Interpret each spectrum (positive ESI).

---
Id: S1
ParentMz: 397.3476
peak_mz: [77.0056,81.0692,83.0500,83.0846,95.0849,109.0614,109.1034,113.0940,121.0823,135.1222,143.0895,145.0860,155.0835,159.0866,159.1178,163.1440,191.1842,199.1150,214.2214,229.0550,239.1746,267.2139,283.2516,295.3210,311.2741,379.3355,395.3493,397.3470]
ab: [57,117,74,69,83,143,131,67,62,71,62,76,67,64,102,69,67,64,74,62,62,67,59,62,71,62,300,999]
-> Precursor loses H2O to 379.3355. Tentative composition C28H45O+. A better scan would help confirm this. Retention 544 s.

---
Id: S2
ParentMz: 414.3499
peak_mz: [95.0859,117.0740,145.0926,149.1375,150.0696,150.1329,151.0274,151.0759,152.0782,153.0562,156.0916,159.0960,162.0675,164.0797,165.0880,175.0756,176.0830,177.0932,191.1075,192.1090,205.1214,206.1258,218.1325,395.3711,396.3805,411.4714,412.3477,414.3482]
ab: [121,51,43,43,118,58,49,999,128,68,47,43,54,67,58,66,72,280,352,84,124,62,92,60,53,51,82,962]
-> Low-mass fragments fit 151.0759 C9H11O2+, 95.0859 C7H11+. Retention 541 s.

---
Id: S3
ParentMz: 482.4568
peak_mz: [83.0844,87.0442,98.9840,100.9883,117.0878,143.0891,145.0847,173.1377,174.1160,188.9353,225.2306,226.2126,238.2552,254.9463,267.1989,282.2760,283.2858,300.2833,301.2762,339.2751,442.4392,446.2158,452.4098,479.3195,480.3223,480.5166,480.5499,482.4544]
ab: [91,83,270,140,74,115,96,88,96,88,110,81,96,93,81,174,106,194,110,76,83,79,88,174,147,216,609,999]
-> Low-mass fragments fit 87.0442 C4H7O2+, 83.0844 C6H11+. Retention 546 s.

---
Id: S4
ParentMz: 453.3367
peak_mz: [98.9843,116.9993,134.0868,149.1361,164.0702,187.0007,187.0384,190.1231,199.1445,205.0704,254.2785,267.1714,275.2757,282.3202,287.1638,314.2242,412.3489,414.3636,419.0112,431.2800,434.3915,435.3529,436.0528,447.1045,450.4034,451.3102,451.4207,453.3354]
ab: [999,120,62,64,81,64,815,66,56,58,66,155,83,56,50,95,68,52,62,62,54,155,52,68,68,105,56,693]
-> Fragments: 287.1638 C18H23O3+, 187.0384 C11H7O3+. Tentative composition C30H45O3+. Retention 547 s.

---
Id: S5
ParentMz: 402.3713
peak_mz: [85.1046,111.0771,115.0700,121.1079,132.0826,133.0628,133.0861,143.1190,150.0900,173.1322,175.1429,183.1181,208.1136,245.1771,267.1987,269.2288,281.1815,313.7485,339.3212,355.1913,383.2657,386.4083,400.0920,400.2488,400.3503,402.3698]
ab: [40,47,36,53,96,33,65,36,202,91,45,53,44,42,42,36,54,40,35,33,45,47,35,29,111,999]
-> Tentative composition C27H48NO+. A better scan would help confirm this. Retention 542 s.

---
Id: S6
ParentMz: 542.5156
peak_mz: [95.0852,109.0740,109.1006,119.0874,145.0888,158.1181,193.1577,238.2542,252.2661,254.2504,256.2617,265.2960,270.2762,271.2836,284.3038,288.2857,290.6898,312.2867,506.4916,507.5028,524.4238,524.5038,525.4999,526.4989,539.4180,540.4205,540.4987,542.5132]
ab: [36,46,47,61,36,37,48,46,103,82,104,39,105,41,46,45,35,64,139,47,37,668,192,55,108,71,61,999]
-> Precursor loses H2O to 524.5038, 2 H2O to 506.4916. C33H68NO4+; most likely C33H67NO4 as [M+H]+. No structure assigned. Class: Sphingolipids. A better scan would help confirm this. Retention 543 s.

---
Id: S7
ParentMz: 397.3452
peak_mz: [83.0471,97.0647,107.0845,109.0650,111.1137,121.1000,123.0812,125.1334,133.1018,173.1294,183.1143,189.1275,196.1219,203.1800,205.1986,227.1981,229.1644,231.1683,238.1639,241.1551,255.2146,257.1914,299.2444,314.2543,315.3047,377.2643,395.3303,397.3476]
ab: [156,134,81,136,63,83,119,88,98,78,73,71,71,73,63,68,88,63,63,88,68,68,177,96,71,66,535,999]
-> The ion is C28H45O+. A better scan would help confirm this. Retention 546 s.

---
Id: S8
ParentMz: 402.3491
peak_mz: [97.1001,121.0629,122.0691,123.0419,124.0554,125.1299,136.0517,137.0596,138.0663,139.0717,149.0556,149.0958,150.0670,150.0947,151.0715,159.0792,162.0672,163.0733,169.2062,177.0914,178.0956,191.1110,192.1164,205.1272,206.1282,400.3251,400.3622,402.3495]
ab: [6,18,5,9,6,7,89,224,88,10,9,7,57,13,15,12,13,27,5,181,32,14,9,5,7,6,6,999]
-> Candidate ion formulas, none certain: C23H49NO2P+ (score 0.09, explains 60%). Retention 549 s.

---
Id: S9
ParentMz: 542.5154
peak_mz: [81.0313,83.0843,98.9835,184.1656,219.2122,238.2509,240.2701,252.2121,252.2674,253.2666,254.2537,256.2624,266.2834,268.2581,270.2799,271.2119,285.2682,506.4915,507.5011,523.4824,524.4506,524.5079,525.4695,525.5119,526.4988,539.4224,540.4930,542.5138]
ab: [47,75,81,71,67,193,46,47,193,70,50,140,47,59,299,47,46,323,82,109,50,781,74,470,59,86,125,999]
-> Precursor loses 2 H2O to 506.4915. The ion is C33H68NO4+. A better scan would help confirm this. Retention 545 s.

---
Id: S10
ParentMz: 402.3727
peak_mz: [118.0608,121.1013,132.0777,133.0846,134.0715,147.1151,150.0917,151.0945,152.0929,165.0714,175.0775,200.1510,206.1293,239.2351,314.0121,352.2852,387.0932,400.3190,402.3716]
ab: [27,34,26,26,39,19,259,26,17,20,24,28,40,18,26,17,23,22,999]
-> Tentative composition C27H48NO+. Retention 543 s.

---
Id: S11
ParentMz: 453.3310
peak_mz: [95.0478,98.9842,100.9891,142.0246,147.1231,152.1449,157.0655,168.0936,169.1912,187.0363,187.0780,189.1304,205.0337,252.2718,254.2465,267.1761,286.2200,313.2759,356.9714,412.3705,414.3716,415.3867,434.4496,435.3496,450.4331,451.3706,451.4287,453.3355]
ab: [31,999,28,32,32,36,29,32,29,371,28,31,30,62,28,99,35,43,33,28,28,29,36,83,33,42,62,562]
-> Tentative composition C23H50O6P+. A better scan would help confirm this. Retention 548 s.
Ranked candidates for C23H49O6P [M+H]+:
- 2,3-dihydroxypropyl icosyl hydrogen phosphate, CCCCCCCCCCCCCCCCCCCCOP(=O)(O)OCC(O)CO: 0.08
- CC(C)(CCCCCO)CCCCOCCCCC(C)(C)CCCCOP(=O)(O)O: 0.03
- none of these: 0.89

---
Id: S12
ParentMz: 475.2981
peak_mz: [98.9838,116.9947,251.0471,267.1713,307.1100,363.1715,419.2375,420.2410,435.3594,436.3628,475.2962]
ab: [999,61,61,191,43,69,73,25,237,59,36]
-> Tentative composition C28H44O4P+. A better scan would help confirm this. Retention 542 s.
Ranked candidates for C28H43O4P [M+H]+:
- CC(C)(C)CC(C)(C)c1ccc(OP(=O)(O)Oc2ccc(C(C)(C)CC(C)(C)C)cc2)cc1: 0.12
- bis(2,4-ditert-butylphenyl) hydrogen phosphate, CC(C)(C)c1ccc(OP(=O)(O)Oc2ccc(C(C)(C)C)cc2C(C)(C)C)c(C(C)(C)C)c1: 0.04
- none of these: 0.84

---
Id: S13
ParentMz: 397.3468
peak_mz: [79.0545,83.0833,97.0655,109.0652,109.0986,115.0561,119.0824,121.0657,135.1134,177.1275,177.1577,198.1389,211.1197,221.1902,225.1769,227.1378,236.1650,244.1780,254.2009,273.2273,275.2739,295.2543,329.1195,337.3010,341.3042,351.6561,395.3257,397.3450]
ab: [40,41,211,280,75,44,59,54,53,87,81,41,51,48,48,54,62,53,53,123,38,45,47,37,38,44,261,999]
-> Assigned ions: 109.0652 C7H9O+, 97.0655 C6H9O+. Tentative composition C28H45O+. Retention 546 s.

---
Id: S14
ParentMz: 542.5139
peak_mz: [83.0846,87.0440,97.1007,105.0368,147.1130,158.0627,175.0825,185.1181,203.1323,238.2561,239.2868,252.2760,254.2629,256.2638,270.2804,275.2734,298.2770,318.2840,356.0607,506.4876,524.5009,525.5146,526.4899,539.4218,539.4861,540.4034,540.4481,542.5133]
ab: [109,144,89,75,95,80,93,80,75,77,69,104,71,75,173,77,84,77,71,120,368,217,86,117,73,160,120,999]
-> Precursor loses H2O to 524.5009. The ion is C33H68NO4+. A better scan would help confirm this. Retention 542 s.

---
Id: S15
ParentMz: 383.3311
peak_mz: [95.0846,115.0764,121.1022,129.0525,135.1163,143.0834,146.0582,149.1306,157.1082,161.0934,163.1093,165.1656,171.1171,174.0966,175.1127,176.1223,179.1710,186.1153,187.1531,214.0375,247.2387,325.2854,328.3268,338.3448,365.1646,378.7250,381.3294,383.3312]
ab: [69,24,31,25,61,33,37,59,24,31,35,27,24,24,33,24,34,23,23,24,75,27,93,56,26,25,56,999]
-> Tentative composition C27H43O+. A better scan would help confirm this. Retention 550 s.

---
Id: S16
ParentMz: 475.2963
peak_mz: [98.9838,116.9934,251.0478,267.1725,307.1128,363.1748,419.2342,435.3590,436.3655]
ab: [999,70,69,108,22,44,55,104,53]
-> Tentative composition C28H44O4P+. A better scan would help confirm this. Retention 540 s.
Ranked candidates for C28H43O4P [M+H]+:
- CC(C)(C)CC(C)(C)c1ccc(OP(=O)(O)Oc2ccc(C(C)(C)CC(C)(C)C)cc2)cc1: 0.12
- bis(2,4-ditert-butylphenyl) hydrogen phosphate, CC(C)(C)c1ccc(OP(=O)(O)Oc2ccc(C(C)(C)C)cc2C(C)(C)C)c(C(C)(C)C)c1: 0.04
- none of these: 0.84

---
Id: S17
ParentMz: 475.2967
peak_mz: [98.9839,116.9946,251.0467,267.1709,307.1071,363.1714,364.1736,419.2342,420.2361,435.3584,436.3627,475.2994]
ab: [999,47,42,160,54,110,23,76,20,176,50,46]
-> Tentative composition C28H44O4P+. A better scan would help confirm this. Retention 541 s.
Ranked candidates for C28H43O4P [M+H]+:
- CC(C)(C)CC(C)(C)c1ccc(OP(=O)(O)Oc2ccc(C(C)(C)CC(C)(C)C)cc2)cc1: 0.12
- bis(2,4-ditert-butylphenyl) hydrogen phosphate, CC(C)(C)c1ccc(OP(=O)(O)Oc2ccc(C(C)(C)C)cc2C(C)(C)C)c(C(C)(C)C)c1: 0.04
- none of these: 0.84

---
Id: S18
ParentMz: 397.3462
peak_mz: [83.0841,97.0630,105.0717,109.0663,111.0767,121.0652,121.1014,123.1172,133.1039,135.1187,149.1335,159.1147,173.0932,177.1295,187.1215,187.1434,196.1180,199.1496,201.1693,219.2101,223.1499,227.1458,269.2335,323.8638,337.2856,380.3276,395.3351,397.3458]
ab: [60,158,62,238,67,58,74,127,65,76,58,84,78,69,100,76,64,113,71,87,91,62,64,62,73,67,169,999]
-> Fragment formulas: 219.2101 C16H27+, 123.1172 C9H15+. Tentative composition C28H45O+. Retention 545 s.

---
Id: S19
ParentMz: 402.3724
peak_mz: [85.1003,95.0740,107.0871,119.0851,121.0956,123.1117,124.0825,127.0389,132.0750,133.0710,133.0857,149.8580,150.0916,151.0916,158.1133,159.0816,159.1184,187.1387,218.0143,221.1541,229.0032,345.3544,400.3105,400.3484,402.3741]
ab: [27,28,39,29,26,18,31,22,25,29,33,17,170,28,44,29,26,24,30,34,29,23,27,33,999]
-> Tentative composition C27H48NO+. A better scan would help confirm this. Retention 545 s.

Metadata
Organism: Homo sapiens
Acquired on: maXis
Study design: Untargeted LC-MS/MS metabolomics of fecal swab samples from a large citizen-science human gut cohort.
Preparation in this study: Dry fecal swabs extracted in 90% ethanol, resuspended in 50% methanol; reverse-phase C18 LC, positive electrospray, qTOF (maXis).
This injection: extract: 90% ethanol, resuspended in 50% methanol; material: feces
Project: AmericanGut3K dataset
